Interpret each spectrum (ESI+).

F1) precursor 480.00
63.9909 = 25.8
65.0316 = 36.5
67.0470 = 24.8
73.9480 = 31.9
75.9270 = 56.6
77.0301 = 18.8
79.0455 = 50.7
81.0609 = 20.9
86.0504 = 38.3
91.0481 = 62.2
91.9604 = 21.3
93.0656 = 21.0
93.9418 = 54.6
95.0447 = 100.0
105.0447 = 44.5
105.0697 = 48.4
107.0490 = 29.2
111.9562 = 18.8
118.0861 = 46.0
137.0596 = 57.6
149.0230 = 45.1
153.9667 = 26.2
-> Not annotated. Elutes at 11.5 min.

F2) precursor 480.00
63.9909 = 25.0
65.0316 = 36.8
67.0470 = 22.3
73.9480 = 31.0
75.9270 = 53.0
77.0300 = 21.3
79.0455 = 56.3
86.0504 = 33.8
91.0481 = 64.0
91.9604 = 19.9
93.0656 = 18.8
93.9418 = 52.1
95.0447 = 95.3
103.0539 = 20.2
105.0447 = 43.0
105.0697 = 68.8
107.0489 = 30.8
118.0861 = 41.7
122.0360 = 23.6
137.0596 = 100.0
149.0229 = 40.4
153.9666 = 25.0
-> No annotation. Elutes at 11.5 min.

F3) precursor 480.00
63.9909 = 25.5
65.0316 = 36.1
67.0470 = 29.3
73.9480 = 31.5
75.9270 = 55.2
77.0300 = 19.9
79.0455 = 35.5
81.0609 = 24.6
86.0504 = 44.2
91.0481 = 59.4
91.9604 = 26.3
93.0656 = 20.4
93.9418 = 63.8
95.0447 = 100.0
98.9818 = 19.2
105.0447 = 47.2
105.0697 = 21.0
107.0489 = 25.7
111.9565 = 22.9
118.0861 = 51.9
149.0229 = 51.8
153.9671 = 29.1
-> Unknown. Elutes at 11.5 min.

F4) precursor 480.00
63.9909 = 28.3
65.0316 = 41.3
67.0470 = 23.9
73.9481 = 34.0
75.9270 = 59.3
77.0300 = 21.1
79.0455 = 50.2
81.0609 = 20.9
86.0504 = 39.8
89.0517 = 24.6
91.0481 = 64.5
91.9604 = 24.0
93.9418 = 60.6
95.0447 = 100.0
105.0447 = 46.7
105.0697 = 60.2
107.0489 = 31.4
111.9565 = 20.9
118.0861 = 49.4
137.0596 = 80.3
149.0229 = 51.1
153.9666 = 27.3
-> Unknown. Elutes at 11.4 min.

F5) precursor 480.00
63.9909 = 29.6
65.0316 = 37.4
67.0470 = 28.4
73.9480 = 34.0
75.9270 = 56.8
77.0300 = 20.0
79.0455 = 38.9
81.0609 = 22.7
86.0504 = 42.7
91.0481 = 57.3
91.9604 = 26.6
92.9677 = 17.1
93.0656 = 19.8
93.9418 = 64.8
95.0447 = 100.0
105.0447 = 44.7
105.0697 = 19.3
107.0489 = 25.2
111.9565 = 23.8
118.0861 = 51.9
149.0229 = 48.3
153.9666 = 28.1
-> Unknown. Elutes at 11.5 min.

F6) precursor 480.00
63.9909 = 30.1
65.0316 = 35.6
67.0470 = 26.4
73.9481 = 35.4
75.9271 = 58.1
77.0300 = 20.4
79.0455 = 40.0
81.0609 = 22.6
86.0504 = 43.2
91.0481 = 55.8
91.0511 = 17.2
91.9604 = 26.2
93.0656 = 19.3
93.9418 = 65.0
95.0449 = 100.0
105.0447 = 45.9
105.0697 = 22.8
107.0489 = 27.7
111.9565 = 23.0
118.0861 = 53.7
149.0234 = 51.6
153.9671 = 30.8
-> Unassigned. Elutes at 11.5 min.

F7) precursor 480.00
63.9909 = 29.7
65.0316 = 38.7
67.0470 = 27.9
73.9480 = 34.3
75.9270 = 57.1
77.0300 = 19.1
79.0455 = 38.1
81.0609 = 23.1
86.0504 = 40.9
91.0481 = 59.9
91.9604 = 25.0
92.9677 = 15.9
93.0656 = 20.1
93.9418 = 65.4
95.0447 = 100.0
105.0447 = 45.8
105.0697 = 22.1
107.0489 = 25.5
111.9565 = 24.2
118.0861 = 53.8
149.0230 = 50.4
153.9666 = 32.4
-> Not annotated. Elutes at 11.5 min.

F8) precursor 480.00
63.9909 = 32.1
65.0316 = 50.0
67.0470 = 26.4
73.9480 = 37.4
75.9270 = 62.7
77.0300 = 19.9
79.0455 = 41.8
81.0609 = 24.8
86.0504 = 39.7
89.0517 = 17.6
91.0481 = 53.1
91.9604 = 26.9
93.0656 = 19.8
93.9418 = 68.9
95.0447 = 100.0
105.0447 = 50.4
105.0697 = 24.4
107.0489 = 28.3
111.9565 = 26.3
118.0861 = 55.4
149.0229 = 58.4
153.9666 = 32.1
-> Unassigned. Elutes at 11.4 min.

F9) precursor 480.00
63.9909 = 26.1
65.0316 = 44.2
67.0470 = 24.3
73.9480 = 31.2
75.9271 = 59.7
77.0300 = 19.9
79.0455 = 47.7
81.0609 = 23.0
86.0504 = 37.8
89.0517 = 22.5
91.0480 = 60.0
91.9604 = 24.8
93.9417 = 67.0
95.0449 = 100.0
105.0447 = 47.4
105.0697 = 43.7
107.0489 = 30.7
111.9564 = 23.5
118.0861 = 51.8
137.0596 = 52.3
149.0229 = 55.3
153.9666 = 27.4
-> No annotation. Elutes at 11.4 min.

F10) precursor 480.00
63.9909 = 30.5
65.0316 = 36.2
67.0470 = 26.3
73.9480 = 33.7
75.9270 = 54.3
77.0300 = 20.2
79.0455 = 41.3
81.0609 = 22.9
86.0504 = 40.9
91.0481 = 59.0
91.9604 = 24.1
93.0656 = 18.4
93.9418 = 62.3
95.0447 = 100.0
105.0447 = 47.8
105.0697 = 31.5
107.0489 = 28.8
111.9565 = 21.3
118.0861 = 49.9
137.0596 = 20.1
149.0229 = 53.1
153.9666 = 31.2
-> No annotation. Elutes at 11.5 min.

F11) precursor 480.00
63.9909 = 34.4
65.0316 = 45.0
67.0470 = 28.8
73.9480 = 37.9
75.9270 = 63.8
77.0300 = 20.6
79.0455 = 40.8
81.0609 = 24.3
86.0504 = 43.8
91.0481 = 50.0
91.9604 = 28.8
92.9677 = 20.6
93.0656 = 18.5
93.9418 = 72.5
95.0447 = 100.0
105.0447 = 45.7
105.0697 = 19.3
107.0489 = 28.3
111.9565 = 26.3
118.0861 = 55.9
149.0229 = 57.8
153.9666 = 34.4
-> No confident match or formula. Elutes at 11.4 min.

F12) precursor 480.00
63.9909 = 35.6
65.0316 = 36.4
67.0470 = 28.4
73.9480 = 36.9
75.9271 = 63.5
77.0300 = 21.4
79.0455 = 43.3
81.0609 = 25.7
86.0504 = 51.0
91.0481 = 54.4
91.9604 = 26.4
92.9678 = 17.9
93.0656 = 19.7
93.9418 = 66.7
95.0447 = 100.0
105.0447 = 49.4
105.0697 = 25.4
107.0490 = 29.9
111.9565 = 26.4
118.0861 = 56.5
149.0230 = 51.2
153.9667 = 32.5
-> Unknown. Elutes at 11.6 min.

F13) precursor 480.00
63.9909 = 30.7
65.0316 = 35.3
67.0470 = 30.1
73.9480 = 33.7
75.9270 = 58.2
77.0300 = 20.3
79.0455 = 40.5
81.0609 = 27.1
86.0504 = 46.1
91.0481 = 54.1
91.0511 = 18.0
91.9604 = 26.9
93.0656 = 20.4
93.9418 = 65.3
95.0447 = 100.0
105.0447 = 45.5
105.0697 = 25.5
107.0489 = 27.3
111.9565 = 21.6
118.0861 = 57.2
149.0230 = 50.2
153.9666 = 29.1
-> Unassigned. Elutes at 11.6 min.

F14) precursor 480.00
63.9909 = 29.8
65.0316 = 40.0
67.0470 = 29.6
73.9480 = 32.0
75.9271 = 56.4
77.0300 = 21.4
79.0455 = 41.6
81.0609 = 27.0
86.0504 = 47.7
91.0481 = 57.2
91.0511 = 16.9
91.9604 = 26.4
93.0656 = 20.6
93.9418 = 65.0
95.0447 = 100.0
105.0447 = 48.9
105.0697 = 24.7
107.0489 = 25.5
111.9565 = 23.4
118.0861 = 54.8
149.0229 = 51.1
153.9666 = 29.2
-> No confident match or formula. Elutes at 11.6 min.

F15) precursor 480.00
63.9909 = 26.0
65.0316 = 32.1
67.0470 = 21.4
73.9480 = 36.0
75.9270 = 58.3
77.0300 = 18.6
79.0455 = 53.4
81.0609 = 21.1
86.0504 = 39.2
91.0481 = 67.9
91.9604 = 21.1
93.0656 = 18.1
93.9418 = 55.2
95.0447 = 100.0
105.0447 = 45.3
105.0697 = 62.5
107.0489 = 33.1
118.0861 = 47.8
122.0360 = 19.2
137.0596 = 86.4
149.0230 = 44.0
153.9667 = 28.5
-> Unknown. Elutes at 11.5 min.

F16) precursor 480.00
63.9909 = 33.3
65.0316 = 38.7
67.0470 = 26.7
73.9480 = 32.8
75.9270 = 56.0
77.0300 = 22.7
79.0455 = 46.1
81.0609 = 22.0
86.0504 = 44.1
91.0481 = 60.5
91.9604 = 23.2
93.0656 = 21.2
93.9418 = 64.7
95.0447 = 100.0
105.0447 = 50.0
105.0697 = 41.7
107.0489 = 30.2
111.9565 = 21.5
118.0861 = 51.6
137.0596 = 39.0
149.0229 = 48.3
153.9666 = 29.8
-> Not annotated. Elutes at 11.5 min.

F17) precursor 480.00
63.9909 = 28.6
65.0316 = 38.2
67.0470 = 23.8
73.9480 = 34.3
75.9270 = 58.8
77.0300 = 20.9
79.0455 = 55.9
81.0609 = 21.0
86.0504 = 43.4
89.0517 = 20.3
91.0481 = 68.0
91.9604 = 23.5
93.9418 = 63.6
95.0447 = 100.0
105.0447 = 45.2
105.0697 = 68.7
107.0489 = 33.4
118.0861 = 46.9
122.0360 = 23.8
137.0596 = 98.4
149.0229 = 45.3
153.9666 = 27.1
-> No annotation. Elutes at 11.4 min.

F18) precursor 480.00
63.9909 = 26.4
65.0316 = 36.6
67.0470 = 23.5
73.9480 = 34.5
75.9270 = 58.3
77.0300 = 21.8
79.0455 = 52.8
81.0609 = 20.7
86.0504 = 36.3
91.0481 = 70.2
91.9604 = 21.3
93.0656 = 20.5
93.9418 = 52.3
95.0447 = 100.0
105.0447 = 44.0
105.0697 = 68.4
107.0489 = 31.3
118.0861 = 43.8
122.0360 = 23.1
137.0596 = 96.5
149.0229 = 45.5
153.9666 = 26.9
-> No annotation. Elutes at 11.5 min.

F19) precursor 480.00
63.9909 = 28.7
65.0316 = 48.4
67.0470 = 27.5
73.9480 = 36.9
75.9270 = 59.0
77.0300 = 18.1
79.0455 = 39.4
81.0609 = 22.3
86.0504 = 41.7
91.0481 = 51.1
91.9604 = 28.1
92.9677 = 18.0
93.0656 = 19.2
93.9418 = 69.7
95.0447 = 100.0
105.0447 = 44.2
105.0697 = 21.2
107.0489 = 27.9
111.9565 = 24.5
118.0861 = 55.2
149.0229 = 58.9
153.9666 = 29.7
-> No annotation. Elutes at 11.4 min.

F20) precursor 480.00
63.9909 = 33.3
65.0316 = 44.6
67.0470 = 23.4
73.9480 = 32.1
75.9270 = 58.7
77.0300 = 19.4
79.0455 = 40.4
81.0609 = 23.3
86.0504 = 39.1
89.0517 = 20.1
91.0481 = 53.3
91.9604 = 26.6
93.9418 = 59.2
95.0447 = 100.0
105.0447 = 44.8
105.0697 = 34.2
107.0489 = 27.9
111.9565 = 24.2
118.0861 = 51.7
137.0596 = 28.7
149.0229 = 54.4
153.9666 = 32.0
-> Not annotated. Elutes at 11.4 min.

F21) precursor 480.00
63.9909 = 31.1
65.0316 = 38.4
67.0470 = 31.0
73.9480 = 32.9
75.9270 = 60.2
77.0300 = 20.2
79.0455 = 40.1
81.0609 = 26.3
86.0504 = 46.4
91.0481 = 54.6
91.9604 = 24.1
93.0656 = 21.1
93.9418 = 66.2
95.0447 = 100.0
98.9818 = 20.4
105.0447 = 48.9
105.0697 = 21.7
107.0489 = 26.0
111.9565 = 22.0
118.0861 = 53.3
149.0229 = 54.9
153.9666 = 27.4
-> Not annotated. Elutes at 11.5 min.

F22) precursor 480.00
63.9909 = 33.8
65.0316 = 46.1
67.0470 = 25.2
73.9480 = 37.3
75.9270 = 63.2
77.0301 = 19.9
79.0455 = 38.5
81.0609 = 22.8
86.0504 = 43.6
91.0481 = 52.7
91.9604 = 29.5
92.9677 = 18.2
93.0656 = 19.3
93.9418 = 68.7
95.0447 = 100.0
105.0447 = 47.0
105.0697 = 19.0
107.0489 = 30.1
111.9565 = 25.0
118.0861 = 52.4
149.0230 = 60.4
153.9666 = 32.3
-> Not annotated. Elutes at 11.4 min.

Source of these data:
Run type: blank
Method: in-house method, reversed-phase LC-HRMS
Keywords: Network
